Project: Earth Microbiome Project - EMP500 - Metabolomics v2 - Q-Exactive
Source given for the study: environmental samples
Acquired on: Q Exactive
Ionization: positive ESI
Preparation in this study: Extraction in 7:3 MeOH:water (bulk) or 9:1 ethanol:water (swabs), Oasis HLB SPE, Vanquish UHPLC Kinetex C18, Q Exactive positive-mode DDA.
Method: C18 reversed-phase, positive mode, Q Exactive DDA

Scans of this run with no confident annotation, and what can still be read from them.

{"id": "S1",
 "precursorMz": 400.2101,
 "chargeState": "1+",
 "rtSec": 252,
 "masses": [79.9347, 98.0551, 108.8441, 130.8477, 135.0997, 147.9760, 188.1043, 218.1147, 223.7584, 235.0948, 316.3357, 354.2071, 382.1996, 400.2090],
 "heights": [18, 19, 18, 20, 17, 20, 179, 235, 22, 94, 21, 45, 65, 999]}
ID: Tentative composition C21H31NNaO5+. Another ion of the same compound would help confirm this.
Peak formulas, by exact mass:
  188.1043 C10H15NNaO+
  218.1147 C11H17NNaO2+
  235.0948 C11H16NaO4+
  382.1996 C21H29NNaO4+
  400.2090 C21H31NNaO5+ precursor

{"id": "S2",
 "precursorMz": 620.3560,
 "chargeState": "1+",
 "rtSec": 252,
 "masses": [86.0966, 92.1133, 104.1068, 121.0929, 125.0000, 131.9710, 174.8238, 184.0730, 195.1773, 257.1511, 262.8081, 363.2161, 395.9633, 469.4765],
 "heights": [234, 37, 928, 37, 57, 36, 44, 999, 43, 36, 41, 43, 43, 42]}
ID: Tentative composition C30H55NO10P+.
Peak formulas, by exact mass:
  86.0966 C5H12N+
  104.1068 C5H14NO+
  125.0000 C2H6O4P+
  184.0730 C5H15NO4P+
  363.2161 C21H31O5+

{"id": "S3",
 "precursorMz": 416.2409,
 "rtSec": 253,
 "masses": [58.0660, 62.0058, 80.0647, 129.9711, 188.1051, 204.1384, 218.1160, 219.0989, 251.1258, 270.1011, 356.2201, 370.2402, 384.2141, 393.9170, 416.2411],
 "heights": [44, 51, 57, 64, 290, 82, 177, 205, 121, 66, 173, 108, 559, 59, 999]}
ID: Tentative composition C22H35NNaO5+.
Peak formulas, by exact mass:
  58.0660 C3H8N+
  188.1051 C10H15NNaO+
  204.1384 C13H18NO+
  218.1160 C11H17NNaO2+
  219.0989 C11H16NaO3+
  251.1258 C12H20NaO4+
  356.2201 C20H31NNaO3+
  384.2141 C21H31NNaO4+
  416.2411 C22H35NNaO5+ precursor

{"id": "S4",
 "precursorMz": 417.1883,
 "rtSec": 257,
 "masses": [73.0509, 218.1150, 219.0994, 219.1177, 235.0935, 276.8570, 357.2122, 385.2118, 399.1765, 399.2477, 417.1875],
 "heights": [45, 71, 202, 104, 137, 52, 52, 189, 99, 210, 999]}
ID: Likely formula C21H30O7 ([M+Na]+, ion C21H30NaO7+).
Peak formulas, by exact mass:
  219.0994 C11H16NaO3+
  219.1177 C17H15+
  235.0935 C11H16NaO4+
  399.1765 C21H28NaO6+
  417.1875 C21H30NaO7+ precursor

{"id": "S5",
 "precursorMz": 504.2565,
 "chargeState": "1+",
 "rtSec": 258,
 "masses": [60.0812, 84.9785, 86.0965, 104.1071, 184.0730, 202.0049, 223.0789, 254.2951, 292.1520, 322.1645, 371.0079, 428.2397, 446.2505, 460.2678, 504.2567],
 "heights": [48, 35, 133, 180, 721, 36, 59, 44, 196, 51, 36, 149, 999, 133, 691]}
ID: Precursor loses CO2 to 460.2678. Candidate ion formulas, none certain: C25H39NNaO8+ 0.56; C20H43NO11P+ 0.44. If right, neutral C25H39NO8, [M+Na]+. Under C25H39NNaO8+: main product ions: 460.2678 C24H39NNaO6+, 446.2505 C23H37NNaO6+, 428.2397 C23H35NNaO5+, 322.1645 C17H24NO5+, 292.1520 C14H23NNaO4+, 184.0730 C10H11NNaO+, 104.1071 C5H14NO+, 86.0965 C5H12N+, 60.0812 C3H10N+. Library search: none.

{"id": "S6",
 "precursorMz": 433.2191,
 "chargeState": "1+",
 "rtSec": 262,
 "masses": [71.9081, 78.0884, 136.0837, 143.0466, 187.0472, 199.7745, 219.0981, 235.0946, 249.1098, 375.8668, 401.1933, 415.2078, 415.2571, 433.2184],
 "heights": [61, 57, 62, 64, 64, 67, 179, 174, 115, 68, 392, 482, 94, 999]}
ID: Likely formula C22H34O7 ([M+Na]+, ion C22H34NaO7+).
Chance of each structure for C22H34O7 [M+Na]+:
  nigakihemiacetal A, COC1=CC(C)C2CC3OC(O)CC4C(C)(O)C(OC)C(O)C(C2(C)C1=O)C34C 0.34
  not listed 0.66
Peak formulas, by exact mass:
  143.0466 C8H8NaO+
  219.0981 C11H16NaO3+
  235.0946 C11H16NaO4+
  249.1098 C12H18NaO4+
  401.1933 C21H30NaO6+
  415.2078 C22H32NaO6+
  433.2184 C22H34NaO7+ precursor

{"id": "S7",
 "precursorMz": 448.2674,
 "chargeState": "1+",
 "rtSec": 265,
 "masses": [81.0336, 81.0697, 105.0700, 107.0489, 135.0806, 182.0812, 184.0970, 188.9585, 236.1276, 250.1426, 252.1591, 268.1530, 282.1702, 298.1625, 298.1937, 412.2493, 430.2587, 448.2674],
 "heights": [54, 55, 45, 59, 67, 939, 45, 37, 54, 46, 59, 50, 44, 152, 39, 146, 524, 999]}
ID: Low-mass fragments fit 135.0806 C9H11O+, 107.0489 C7H7O+, 81.0697 C6H9+, 81.0336 C5H5O+. Formula: undetermined. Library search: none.

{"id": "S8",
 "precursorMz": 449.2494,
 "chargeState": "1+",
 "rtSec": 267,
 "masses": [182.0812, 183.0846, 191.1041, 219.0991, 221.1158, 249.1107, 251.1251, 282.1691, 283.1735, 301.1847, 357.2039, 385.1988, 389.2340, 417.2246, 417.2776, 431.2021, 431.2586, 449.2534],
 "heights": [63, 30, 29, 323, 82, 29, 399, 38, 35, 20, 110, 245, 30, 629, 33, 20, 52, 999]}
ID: Tentative composition C23H38NaO7+. A better scan would help confirm this.
Peak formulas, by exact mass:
  191.1041 C10H16NaO2+
  219.0991 C11H16NaO3+
  251.1251 C12H20NaO4+
  357.2039 C20H30NaO4+
  417.2246 C22H34NaO6+
  449.2534 C23H38NaO7+ precursor

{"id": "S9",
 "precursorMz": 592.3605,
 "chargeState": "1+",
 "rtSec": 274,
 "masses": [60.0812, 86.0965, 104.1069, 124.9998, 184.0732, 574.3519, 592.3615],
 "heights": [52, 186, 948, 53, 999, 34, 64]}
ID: Tentative composition C29H55NO9P+.
Peak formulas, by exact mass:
  60.0812 C3H10N+
  86.0965 C5H12N+
  104.1069 C5H14NO+
  124.9998 C2H6O4P+
  184.0732 C5H15NO4P+
  592.3615 C29H55NO9P+ precursor

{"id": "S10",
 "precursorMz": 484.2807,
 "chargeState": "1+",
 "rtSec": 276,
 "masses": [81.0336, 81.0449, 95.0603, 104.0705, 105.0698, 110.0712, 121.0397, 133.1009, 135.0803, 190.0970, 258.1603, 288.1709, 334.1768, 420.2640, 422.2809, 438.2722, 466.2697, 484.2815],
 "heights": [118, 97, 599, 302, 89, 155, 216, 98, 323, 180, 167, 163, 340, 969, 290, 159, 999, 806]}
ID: Likely formula C27H37N3O5 ([M+H]+, ion C27H38N3O5+). Class: Carboxylic acids and derivatives.
Peak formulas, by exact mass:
  81.0336 C5H5O+
  81.0449 C4H5N2+
  95.0603 C5H7N2+
  104.0705 C4H10NO2+
  105.0698 C8H9+
  110.0712 C5H8N3+
  121.0397 C6H5N2O+
  135.0803 C9H11O+
  190.0970 C10H12N3O+
  258.1603 C15H20N3O+
  288.1709 C16H22N3O2+
  334.1768 C17H24N3O4+
  420.2640 C26H34N3O2+
  422.2809 C26H36N3O2+
  466.2697 C27H36N3O4+
  484.2815 C27H38N3O5+ precursor

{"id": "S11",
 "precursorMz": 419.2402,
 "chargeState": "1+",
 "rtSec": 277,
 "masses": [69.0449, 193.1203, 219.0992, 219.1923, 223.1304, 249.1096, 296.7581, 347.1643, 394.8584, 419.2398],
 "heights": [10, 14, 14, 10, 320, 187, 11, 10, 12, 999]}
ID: Likely formula C22H36O6 ([M+Na]+, ion C22H36NaO6+).
Peak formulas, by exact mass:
  193.1203 C10H18NaO2+
  219.0992 C11H16NaO3+
  223.1304 C11H20NaO3+
  249.1096 C12H18NaO4+
  419.2398 C22H36NaO6+ precursor

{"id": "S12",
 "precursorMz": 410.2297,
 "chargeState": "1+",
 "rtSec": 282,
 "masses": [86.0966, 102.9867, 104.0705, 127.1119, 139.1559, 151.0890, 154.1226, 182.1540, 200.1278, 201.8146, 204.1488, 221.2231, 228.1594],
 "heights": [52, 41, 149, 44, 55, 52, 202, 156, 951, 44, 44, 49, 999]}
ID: Candidate ion formulas, none certain: C18H37NO7P+ 0.67; C23H33NNaO4+ 0.09. If right, neutral C18H36NO7P, [M+H]+. Under C18H37NO7P+: peaks explained: 228.1594 C12H22NO3+, 200.1278 C10H18NO3+, 182.1540 C11H20NO+, 154.1226 C9H16NO+, 127.1119 C8H15O+, 104.0705 C4H10NO2+, 86.0966 C5H12N+. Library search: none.

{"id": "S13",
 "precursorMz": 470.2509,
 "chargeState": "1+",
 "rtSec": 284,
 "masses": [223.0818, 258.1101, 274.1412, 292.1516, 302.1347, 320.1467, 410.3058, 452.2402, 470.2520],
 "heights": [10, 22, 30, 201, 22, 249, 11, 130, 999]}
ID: Likely formula C25H37NO6 ([M+Na]+, ion C25H37NNaO6+).
Peak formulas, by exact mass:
  258.1101 C13H17NNaO3+
  274.1412 C14H21NNaO3+
  292.1516 C14H23NNaO4+
  320.1467 C15H23NNaO5+
  452.2402 C25H35NNaO5+
  470.2520 C25H37NNaO6+ precursor

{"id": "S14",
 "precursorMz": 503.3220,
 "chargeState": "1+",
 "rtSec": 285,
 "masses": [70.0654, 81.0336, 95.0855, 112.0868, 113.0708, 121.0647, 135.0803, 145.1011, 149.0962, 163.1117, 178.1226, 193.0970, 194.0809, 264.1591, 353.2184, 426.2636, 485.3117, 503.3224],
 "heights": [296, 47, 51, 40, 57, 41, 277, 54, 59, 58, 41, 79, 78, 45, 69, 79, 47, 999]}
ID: Precursor loses H2O to 485.3117. Low-mass fragments fit 163.1117 C11H15O+, 149.0962 C10H13O+, 145.1011 C11H13+, 135.0803 C9H11O+, 121.0647 C8H9O+, 113.0708 C5H9N2O+, 112.0868 C5H10N3+, 95.0855 C7H11+, 81.0336 C5H5O+, 70.0654 C4H8N+. Commonly read as 70.0654 (proline immonium), though other structures fit. Candidate ion formulas, none certain: C27H43N4O5+ 0.44. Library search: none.

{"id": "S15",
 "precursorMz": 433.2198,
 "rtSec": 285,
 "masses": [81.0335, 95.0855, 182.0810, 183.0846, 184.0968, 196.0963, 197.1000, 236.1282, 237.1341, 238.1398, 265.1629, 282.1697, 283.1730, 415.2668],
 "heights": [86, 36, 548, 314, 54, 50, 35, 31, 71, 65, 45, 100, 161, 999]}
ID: Ion formula C22H34NaO7+; adduct and structure open. A better scan would help confirm this.

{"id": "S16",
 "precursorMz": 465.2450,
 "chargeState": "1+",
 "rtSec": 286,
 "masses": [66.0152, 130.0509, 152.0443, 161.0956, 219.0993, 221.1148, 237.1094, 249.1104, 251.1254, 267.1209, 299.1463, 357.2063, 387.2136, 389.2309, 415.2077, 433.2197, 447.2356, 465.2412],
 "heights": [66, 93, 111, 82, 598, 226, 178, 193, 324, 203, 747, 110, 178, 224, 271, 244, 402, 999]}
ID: Precursor loses H2O to 447.2356, CH4O to 433.2197. Low-mass fragments fit 161.0956 C11H13O+. Candidate ion formulas, none certain: C23H38NaO8+ 0.26. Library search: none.

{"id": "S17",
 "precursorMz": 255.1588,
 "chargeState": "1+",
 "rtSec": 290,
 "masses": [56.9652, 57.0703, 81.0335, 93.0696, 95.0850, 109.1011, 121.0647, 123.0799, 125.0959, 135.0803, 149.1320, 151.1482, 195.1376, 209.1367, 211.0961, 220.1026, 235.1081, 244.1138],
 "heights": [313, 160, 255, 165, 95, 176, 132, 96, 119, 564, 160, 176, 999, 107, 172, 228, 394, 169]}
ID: Tentative composition C14H23O4+.
Peak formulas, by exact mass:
  57.0703 C4H9+
  81.0335 C5H5O+
  93.0696 C7H9+
  95.0850 C7H11+
  109.1011 C8H13+
  121.0647 C8H9O+
  123.0799 C8H11O+
  125.0959 C8H13O+
  135.0803 C9H11O+
  149.1320 C11H17+
  151.1482 C11H19+
  195.1376 C12H19O2+
  211.0961 C11H15O4+

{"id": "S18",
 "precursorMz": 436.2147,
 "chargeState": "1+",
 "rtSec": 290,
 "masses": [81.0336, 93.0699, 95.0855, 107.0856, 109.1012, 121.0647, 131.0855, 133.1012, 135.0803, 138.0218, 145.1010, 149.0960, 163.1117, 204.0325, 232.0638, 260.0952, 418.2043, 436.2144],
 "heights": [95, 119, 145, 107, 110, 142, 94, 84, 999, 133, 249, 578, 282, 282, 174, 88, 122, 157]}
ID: Tentative composition C23H34NO5S+.
Peak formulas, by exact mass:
  81.0336 C5H5O+
  93.0699 C7H9+
  95.0855 C7H11+
  107.0856 C8H11+
  109.1012 C8H13+
  121.0647 C8H9O+
  131.0855 C10H11+
  135.0803 C9H11O+
  138.0218 C3H8NO3S+
  145.1010 C11H13+
  149.0960 C10H13O+
  163.1117 C11H15O+
  204.0325 C7H10NO4S+
  232.0638 C9H14NO4S+
  260.0952 C11H18NO4S+
  418.2043 C23H32NO4S+
  436.2144 C23H34NO5S+ precursor

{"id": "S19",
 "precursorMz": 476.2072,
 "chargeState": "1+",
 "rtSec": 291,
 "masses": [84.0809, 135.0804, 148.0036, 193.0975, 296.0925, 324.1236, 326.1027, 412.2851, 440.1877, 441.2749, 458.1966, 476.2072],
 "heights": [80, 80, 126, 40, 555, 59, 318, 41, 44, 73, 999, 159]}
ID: Tentative composition C23H35NNaO6S+. Another ion of the same compound would help confirm this.
Peak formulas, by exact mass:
  84.0809 C5H10N+
  135.0804 C9H11O+
  296.0925 C12H19NNaO4S+
  324.1236 C14H23NNaO4S+
  326.1027 C13H21NNaO5S+
  458.1966 C23H33NNaO5S+
  476.2072 C23H35NNaO6S+ precursor

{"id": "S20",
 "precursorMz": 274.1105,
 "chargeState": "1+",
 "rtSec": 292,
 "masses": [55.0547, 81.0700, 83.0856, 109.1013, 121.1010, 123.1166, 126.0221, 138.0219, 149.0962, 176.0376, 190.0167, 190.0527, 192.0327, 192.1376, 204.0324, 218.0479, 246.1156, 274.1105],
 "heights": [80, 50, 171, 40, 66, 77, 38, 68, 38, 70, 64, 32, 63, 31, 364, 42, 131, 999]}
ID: Precursor loses CO to 246.1156, C4H8 to 218.0479. Candidate ion formulas, none certain: C12H20NO4S+ 0.63. If right, neutral C12H19NO4S, [M+H]+. Under C12H20NO4S+: peaks explained: 246.1156 C11H20NO3S+, 218.0479 C8H12NO4S+, 204.0324 C7H10NO4S+, 192.1376 C12H18NO+, 192.0327 C6H10NO4S+, 190.0527 C7H12NO3S+, 190.0167 C6H8NO4S+, 176.0376 C6H10NO3S+, 149.0962 C10H13O+, 138.0219 C3H8NO3S+, 126.0221 C2H8NO3S+, 109.1013 C8H13+, 83.0856 C6H11+, 81.0700 C6H9+, 55.0547 C4H7+. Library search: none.

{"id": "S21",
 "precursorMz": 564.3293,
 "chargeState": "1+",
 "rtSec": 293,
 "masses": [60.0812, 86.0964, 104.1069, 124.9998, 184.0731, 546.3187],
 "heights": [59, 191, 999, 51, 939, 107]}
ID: Likely formula C27H50NO9P ([M+H]+, ion C27H51NO9P+).
Peak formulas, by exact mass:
  60.0812 C3H10N+
  86.0964 C5H12N+
  104.1069 C5H14NO+
  124.9998 C2H6O4P+
  184.0731 C5H15NO4P+
  546.3187 C27H49NO8P+

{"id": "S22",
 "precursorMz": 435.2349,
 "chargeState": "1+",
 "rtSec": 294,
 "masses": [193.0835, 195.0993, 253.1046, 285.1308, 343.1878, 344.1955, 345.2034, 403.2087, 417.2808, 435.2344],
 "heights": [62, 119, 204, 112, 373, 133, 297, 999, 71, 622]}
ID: Likely formula C22H36O7 ([M+Na]+, ion C22H36NaO7+).
Peak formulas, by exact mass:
  193.0835 C9H14NaO3+
  195.0993 C9H16NaO3+
  253.1046 C11H18NaO5+
  285.1308 C12H22NaO6+
  343.1878 C19H28NaO4+
  344.1955 C19H29NaO4+•
  345.2034 C19H30NaO4+
  403.2087 C21H32NaO6+
  435.2344 C22H36NaO7+ precursor

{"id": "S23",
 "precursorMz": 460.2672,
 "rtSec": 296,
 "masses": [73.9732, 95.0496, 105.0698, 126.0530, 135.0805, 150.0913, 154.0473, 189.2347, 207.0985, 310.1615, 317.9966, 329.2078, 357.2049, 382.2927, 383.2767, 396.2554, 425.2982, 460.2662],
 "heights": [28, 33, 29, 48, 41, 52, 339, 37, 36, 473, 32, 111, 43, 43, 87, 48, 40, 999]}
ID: Tentative composition C24H39NNaO6+.
Peak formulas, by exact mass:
  95.0496 C6H7O+
  105.0698 C8H9+
  126.0530 C4H9NNaO2+
  135.0805 C9H11O+
  150.0913 C9H12NO+
  154.0473 C5H9NNaO3+
  207.0985 C10H16NaO3+
  310.1615 C14H25NNaO5+
  329.2078 C19H30NaO3+
  460.2662 C24H39NNaO6+ precursor

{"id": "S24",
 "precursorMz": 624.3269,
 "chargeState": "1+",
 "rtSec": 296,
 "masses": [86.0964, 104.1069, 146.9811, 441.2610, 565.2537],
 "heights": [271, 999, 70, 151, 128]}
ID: Likely the lipid PC 22:4;O (C30H52NO9P, [M+Na]+).
Peak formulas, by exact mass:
  86.0964 C5H12N+
  104.1069 C5H14NO+
  146.9811 C2H5NaO4P+
  565.2537 C27H43NaO9P+

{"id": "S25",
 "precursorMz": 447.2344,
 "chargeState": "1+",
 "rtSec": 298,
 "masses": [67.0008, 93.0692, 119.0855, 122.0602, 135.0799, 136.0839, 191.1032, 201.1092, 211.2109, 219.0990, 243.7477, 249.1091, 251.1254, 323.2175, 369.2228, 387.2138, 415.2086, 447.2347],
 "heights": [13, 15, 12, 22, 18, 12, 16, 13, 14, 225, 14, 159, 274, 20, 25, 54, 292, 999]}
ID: Precursor loses CH4O to 415.2086, C2H4O2 to 387.2138. Low-mass fragments fit 122.0602 C7H8NO+. Formula: undetermined. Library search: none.
